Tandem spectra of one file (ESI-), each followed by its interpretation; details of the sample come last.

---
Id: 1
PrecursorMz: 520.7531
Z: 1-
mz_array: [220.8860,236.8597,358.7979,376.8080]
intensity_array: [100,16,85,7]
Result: Reads as inorganic or metal-containing ion. RT = 1029 s Collision energy 35.

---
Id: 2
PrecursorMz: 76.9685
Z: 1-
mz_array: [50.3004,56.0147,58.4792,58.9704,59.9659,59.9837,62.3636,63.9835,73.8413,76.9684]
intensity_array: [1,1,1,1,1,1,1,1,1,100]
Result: Reads as inorganic or metal-containing ion. RT = 1061 s Collision energy 35.

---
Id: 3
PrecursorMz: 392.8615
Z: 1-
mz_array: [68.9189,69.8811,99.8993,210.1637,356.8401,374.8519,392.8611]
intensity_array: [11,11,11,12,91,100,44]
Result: Reads as inorganic or metal-containing ion. RT = 1140 s Collision energy 35.

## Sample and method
Species: Mus musculus
Acquired on: Thermo Q Exactive Orbitrap
Preparation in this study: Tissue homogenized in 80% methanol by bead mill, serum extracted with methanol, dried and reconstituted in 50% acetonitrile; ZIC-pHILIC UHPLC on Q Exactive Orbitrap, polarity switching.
Time: embryonic day 15
Genotype: wild type dam
Material: maternal serum
Treatment: 13C-glucose infusion of dam for 3 hours
Health: normal pregnancy (euglycemic)
Data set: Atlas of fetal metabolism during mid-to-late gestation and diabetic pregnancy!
